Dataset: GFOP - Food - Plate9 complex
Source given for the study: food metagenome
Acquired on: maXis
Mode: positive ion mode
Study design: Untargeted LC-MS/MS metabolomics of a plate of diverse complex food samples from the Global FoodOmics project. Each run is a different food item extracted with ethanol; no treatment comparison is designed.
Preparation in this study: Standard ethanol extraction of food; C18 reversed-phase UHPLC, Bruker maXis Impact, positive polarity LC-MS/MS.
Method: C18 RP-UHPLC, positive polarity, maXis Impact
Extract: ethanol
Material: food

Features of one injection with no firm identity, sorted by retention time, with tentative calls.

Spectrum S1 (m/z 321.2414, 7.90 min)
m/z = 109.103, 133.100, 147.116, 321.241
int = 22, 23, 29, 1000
assignment = C8H13+, -, -, C18H34NaO3+ (precursor)
ID: C18H34NaO3+; most likely C18H34O3 as [M+Na]+. No structure assigned. (p = 0.77).
Possible structures for C18H34O3 [M+Na]+ (probability): FA 18:1+1O, CCCCCCCCC1OC1CCCCCCCC(=O)O (30%); 12-Oxooctadecanoic acid, CCCCCCC(=O)CCCCCCCCCCC(=O)O (8%); other (62%)

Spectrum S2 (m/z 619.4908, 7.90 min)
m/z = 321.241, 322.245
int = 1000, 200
assignment = C18H34NaO3+, -
ID: Best ion formula, uncertain: C36H68NaO6+. (p = 0.82)

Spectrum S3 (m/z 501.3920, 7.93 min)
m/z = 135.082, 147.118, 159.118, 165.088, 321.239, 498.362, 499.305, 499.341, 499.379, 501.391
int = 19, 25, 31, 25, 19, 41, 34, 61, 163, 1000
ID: Small ions: 159.118 C12H15+, 147.118 C11H15+, 135.082 C9H11O+. No formula scored well. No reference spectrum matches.

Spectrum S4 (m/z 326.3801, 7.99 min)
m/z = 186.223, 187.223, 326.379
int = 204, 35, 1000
assignment = C12H28N+, -, C22H48N+ (precursor)
ID: Didecyl-dimethylammonium, CCCCCCCCCC[N+](C)(C)CCCCCCCCCC or a close isomer (C22H48N, [M]+). Likely class: Organonitrogen compounds. (p = 0.96).
Possible structures for C22H48N [M]+ (probability): Didecyl-dimethylammonium, CCCCCCCCCC[N+](C)(C)CCCCCCCCCC (96%); other (4%)

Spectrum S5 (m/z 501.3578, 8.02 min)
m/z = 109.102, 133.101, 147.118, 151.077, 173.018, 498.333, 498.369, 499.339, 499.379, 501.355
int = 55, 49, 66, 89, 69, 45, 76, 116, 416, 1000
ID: Small ions: 151.077 C9H11O2+, 147.118 C11H15+, 133.101 C10H13+, 109.102 C8H13+. No formula scored well. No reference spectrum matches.

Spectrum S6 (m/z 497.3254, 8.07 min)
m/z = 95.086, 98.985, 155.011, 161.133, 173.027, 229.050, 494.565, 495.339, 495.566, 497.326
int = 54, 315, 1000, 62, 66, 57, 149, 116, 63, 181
assignment = C7H11+, H4O4P+, C3H8O5P+, C12H17+, -, C6H14O7P+, -, -, -, C24H50O8P+ (precursor)
ID: Tentatively the lipid LPG O-18:1 (C24H49O8P, [M+H]+). (p = 0.53)

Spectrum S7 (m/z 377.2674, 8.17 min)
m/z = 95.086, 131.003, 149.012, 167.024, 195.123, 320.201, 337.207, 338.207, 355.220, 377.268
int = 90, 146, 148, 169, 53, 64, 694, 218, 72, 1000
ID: Ion formula C21H38NaO4+; adduct and structure open. This ion alone may not settle the call. Much of the strong signal is not assigned to this ion.

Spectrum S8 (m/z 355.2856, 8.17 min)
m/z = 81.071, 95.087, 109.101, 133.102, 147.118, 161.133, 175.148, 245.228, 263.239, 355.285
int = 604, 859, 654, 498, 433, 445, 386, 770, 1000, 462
assignment = C6H9+, C7H11+, C8H13+, C10H13+, C11H15+, C12H17+, -, C18H29+, C18H31O+ (C3H8O3 lost), C21H39O4+ (precursor)
ID: C21H39O4+; most likely C21H38O4 as [M+H]+. No structure assigned. (p = 0.96)

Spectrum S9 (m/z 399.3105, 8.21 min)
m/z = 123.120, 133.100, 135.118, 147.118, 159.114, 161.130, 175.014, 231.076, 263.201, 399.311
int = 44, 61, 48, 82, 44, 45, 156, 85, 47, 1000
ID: Small ions: 147.118 C11H15+, 135.118 C10H15+. No formula scored well. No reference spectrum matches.

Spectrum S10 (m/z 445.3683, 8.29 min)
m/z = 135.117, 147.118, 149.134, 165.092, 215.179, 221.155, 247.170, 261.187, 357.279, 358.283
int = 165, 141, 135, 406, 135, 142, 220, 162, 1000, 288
assignment = C10H15+, C11H15+, C11H17+, C10H13O2+, -, C14H21O2+, C16H23O2+, C17H25O2+, -, -
ID: Best ion formula, uncertain: C29H49O3+. (p = 0.54)

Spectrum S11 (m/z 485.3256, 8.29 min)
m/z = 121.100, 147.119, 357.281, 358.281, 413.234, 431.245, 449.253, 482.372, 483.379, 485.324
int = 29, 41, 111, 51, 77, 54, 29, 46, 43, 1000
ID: Best ion formula, uncertain: C28H46NaO5+.

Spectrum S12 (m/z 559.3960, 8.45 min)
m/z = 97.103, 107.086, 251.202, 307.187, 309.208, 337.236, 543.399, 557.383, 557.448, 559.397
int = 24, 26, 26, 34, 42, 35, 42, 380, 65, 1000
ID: Small ions: 107.086 C8H11+. Candidate ion formulas, none certain: C29H55N2O8+ 0.27. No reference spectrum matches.

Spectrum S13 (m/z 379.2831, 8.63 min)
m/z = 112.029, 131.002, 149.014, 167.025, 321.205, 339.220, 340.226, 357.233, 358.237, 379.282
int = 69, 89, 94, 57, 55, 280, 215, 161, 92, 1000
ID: Ion formula C21H40NaO4+; adduct and structure open. This ion alone may not settle the call.

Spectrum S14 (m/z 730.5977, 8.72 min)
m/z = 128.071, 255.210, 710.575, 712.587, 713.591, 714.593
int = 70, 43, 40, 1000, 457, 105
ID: Precursor loses H2O to 712.587. Candidate ion formulas, none certain: C40H80N3O8+ 0.09. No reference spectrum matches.

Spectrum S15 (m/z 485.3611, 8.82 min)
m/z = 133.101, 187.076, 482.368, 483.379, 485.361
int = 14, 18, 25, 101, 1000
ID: Ion formula C29H50NaO4+; adduct and structure open. This ion alone may not settle the call.

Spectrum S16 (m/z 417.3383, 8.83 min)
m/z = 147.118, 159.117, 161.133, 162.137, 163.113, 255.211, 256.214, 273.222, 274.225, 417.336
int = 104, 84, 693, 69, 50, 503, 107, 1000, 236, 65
assignment = C11H15+, C12H15+, C12H17+, -, C11H15O+, -, -, C19H29O+, -, C27H45O3+ (precursor)
ID: Tentatively Tigogenin, CC1CCC2(OC1)OC1CC3C4CCC5CC(O)CCC5(C)C4CCC3(C)C1C2C (C27H44O3, [M+H]+). Likely class: Prenol lipids. (p = 0.56).
Possible structures for C27H44O3 [M+H]+ (probability): Tigogenin, CC1CCC2(OC1)OC1CC3C4CCC5CC(O)CCC5(C)C4CCC3(C)C1C2C (56%); CC1CCC2(OC1)OC1CC3C4CCC5CCC(O)CC5(C)C4CCC3(C)C1C2C (9%); CC1=C(CCC(C)CO)OC2CC3C4CCC5CC(O)CCC5(C)C4CCC3(C)C12 (3%); other (32%)

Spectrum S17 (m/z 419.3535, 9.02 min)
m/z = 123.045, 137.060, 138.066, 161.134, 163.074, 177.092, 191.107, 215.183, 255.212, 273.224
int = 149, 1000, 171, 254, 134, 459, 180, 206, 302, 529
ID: Candidate ion formulas, none certain: C27H47O3+ 0.67. Under C27H47O3+: fragment formulas: 273.224 C19H29O+, 177.092 C11H13O2+, 161.134 C12H17+, 137.060 C8H9O2+, 123.045 C7H7O2+. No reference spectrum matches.

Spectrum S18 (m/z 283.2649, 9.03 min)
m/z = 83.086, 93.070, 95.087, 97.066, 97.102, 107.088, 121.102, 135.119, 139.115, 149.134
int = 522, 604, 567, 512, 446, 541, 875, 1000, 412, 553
assignment = C6H11+, C7H9+, C7H11+, C6H9O+, C7H13+, -, C9H13+, C10H15+, -, C11H17+
ID: C18H35O2+; most likely C18H34O2 as [M+H]+. No structure assigned. (p = 0.83)

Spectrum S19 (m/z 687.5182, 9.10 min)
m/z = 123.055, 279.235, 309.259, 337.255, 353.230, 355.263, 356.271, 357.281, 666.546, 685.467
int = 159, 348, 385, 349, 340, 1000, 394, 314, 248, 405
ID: No formula scored well. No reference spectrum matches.

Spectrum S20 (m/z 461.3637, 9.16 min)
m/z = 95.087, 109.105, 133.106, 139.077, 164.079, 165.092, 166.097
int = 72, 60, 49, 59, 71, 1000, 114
assignment = C7H11+, -, -, C8H11O2+, -, C10H13O2+, -
ID: Best ion formula, uncertain: C29H49O4+. (p = 0.73)

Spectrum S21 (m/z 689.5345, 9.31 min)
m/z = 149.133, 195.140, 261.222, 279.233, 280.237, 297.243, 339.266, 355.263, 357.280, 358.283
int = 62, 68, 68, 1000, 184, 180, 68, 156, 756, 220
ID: Small ions: 149.133 C11H17+. No formula scored well. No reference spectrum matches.

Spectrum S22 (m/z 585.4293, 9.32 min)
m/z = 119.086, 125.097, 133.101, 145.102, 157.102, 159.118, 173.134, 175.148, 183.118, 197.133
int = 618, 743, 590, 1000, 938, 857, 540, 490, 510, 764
assignment = C9H11+, C8H13O+, -, C11H13+, C12H13+, C12H15+, C13H17+, C13H19+, C14H15+, C15H17+
ID: C40H57O3+; most likely C40H56O3 as [M+H]+. No structure assigned. Likely class: Prenol lipids. (p = 0.79).
Possible structures for C40H56O3 [M+H]+ (probability): Antheraxanthin, CC(C=CC=C(C)C=CC1=C(C)CC(O)CC1(C)C)=CC=CC=C(C)C=CC=C(C)C=CC12OC1(C)CC(O)CC2(C)C (24%); capsanthin, CC(C=CC=C(C)C=CC(=O)C1(C)CC(O)CC1(C)C)=CC=CC=C(C)C=CC=C(C)C=CC1=C(C)CC(O)CC1(C)C (21%); CC(=O)CCCC(C)(C)C(=O)C=CC(C)=CC=CC(C)=CC=CC=C(C)C=CC=C(C)C=CC12OC1(C)CCCC2(C)C (4%); other (51%)

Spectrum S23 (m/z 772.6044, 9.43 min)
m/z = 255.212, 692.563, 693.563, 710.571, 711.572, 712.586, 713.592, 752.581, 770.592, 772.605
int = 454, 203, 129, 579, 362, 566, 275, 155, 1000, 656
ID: Precursor loses C2H4O2 to 712.586. No formula scored well. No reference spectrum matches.

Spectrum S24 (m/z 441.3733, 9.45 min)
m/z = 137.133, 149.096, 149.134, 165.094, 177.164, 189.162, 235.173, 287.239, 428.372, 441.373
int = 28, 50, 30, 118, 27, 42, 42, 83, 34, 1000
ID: Small ions: 149.134 C11H17+, 137.133 C10H17+. No formula scored well. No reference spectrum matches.

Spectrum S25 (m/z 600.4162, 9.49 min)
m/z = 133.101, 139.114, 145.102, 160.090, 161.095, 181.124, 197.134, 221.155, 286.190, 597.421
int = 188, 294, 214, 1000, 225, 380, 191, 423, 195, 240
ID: Small ions: 145.102 C11H13+. No formula scored well. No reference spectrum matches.

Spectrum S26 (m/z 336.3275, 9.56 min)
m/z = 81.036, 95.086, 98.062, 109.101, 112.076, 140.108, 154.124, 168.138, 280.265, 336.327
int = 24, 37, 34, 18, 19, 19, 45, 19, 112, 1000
assignment = -, C7H11+, C5H8NO+, C8H13+, C6H10NO+, C8H14NO+, C9H16NO+, -, C18H34NO+ (C4H8 lost), C22H42NO+ (precursor)
ID: Probably FA 18:2 amide of isobutylamine, C22H41NO, as [M+H]+. (p = 0.90)

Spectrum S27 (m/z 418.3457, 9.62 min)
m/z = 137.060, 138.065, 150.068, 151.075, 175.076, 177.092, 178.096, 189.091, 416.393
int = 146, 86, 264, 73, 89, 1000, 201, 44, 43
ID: Candidate ion formulas, none certain: C23H49NO3P+ 0.10; C25H44N3O2+ 0.09. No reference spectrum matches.

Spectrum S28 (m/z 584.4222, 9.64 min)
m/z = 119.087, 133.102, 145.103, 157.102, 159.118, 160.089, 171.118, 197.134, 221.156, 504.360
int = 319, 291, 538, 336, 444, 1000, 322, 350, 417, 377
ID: Small ions: 171.118 C13H15+, 159.118 C12H15+, 157.102 C12H13+, 145.103 C11H13+, 133.102 C10H13+. No formula scored well. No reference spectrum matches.

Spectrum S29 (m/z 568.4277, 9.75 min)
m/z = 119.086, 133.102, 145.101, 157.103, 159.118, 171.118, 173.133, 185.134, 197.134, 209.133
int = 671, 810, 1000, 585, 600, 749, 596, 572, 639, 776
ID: Small ions: 173.133 C13H17+, 171.118 C13H15+, 159.118 C12H15+, 157.103 C12H13+, 145.101 C11H13+, 133.102 C10H13+, 119.086 C9H11+. Candidate ion formulas, none certain: C38H54N3O+ 0.12. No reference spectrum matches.

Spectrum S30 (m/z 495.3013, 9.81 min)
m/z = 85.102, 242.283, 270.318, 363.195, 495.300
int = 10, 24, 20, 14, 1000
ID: Ion formula C29H45NaO3P+; adduct and structure open. This ion alone may not settle the call.
